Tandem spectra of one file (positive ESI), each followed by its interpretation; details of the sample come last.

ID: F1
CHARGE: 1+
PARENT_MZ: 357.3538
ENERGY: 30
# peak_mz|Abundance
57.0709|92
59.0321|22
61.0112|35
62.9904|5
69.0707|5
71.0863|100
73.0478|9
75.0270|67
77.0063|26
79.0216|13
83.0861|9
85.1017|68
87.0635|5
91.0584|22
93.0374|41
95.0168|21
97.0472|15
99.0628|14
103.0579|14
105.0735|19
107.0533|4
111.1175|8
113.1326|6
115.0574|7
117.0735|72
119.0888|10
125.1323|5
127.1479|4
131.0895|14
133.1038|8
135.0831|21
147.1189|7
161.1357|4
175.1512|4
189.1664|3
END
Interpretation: By mass alone: 113.1326 C8H17+, 111.1175 C8H15+, 85.1017 C6H13+, 83.0861 C6H11+, 71.0863 C5H11+. Retention 1654 s.

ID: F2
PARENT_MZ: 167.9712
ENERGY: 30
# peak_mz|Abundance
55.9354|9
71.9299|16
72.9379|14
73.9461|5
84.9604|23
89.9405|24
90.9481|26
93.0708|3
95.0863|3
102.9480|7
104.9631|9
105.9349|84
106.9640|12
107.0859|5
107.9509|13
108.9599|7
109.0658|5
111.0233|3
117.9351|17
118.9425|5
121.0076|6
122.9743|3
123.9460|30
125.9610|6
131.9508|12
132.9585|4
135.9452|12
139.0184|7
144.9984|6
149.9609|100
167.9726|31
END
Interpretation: Likely inorganic or metal-containing ion. (p = 0.80). Retention 1654 s.

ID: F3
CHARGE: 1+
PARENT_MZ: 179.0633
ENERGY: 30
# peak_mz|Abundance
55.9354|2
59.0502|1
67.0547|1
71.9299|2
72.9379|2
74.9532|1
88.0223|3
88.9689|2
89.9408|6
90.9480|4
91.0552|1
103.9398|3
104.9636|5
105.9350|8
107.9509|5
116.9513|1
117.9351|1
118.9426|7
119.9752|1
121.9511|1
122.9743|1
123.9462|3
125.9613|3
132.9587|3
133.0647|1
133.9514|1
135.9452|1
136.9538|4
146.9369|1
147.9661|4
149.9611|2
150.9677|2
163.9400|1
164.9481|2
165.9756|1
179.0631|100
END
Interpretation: Likely inorganic or metal-containing ion. (p = 0.80). Retention 1655 s.

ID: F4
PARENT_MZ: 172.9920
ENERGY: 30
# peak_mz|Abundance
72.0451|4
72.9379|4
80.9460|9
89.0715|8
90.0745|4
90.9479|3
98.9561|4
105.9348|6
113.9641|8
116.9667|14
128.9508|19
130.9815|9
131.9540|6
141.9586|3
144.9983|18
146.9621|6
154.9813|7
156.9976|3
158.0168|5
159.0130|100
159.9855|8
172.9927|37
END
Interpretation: Likely inorganic or metal-containing ion. (p = 0.80). Retention 1655 s.

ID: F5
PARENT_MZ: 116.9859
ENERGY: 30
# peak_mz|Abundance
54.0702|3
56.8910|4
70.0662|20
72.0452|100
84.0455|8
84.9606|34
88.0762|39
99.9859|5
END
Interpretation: Neutral losses: CH4O to 84.9606. Retention 1654 s.

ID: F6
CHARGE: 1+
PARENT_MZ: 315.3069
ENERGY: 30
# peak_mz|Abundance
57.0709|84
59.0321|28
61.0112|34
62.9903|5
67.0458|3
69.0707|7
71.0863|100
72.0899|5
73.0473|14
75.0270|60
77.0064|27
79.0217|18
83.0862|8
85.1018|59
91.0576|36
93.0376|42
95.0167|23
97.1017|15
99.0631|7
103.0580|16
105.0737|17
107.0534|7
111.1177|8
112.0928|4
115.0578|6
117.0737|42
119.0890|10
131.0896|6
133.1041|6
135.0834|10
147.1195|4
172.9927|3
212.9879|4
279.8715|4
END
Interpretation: By mass alone: 111.1177 C8H15+, 97.1017 C7H13+, 85.1018 C6H13+, 83.0862 C6H11+, 71.0863 C5H11+. Retention 1653 s.

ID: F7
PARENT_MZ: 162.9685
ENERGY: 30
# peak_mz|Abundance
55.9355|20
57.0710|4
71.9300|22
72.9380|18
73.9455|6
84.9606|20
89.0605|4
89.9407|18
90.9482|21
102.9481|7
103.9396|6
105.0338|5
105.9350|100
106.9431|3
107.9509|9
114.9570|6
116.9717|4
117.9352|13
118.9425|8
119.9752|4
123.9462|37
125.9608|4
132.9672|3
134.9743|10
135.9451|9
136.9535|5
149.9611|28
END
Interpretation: Likely inorganic or metal-containing ion. (p = 0.80). Retention 1654 s.

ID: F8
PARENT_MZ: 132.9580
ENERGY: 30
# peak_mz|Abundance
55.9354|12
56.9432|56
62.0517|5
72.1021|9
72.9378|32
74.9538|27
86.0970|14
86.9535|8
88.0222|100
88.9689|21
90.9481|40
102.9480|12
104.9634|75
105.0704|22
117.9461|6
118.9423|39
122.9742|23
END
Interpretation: Likely inorganic or metal-containing ion. (p = 0.80) The spectrum may be mixed. Retention 1655 s.

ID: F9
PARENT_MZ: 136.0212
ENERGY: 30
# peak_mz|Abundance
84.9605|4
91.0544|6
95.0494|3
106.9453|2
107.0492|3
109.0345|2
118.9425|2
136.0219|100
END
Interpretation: Ion formula probably C7H6NS+. This scan alone may not settle the call. Retention 1650 s.

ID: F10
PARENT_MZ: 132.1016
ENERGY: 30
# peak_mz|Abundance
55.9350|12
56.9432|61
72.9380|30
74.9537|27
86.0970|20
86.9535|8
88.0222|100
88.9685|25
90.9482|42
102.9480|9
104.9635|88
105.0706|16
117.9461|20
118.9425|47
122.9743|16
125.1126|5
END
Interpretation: Neutral losses: CH2O2 to 86.0970. Composition C6H14NO2+; not identified further. Much of the strong signal is not assigned to this ion. Retention 1651 s.

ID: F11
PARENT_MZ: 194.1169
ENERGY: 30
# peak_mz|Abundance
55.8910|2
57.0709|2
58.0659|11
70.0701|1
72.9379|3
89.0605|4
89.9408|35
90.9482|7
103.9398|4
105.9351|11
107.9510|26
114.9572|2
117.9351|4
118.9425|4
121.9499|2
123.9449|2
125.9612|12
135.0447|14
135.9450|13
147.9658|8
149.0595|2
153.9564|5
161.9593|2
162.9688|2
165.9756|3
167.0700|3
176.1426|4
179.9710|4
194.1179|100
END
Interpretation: Neutral losses: C3H9N to 135.0447. Ion formula probably C11H16NO2+. Retention 1652 s.

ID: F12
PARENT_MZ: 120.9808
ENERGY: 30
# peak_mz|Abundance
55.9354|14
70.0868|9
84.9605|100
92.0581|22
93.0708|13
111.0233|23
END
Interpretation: Likely inorganic or metal-containing ion. This scan alone may not settle the call. (p = 0.78). Retention 1655 s.

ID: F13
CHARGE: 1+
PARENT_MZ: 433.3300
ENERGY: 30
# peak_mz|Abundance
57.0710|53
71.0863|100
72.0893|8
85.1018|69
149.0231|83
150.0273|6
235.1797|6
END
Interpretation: Ion C27H45O4+, likely [M+H]+ of C27H44O4; structure open. (p = 0.92). Retention 1651 s.
Structure candidates for C27H44O4 [M+H]+, most likely first: CC(C)CCCCCCCOC(=O)c1ccccc1C(=O)OCCCCCCC(C)C: 0.14 | 2-O-decyl 1-O-nonyl benzene-1,2-dicarboxylate, CCCCCCCCCCOC(=O)c1ccccc1C(=O)OCCCCCCCCC: 0.09 | none of these: 0.77

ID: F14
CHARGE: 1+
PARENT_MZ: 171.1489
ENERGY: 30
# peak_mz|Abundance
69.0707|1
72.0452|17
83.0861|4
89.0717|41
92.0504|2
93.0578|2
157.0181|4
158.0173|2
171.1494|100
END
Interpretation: [M+H]+ of C9H18N2O; best candidate, uncertain: 3-Cyclohexyl-1,1-dimethylurea, CN(C)C(=O)NC1CCCCC1. (p = 0.65). Retention 1655 s.
Structure candidates for C9H18N2O [M+H]+, most likely first: 3-Cyclohexyl-1,1-dimethylurea, CN(C)C(=O)NC1CCCCC1: 0.65 | none of these: 0.35

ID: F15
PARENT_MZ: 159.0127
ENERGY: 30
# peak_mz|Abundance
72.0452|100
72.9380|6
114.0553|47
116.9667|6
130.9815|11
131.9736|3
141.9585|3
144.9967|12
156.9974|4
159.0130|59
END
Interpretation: Likely inorganic or metal-containing ion. This scan alone may not settle the call. (p = 0.78). Retention 1652 s.

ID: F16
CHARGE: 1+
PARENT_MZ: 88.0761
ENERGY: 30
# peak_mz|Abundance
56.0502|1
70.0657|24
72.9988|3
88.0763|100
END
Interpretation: Neutral losses: H2O to 70.0657. Composition C4H10NO+; not identified further. (p = 0.92). Retention 1652 s.
Structure candidates, most likely first: Diethanolamine, OCCNCCO as [M+H-H2O]+: 0.28 | 1,2-dimethylaziridin-2-ol, CN1CC1(C)O as [M+H]+: 0.05 | 2-(1-Aziridinyl)ethanol, OCCN1CC1 as [M+H]+: 0.04 | none of these: 0.63

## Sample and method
Species: Homo sapiens
Mass spectrometer: Agilent 6545 QTOF
Strain: MDA-MB-231
Material: breast cancer cells
Genotype: KDM2B knockdown (shKDM2B)
Extract: 80% methanol
This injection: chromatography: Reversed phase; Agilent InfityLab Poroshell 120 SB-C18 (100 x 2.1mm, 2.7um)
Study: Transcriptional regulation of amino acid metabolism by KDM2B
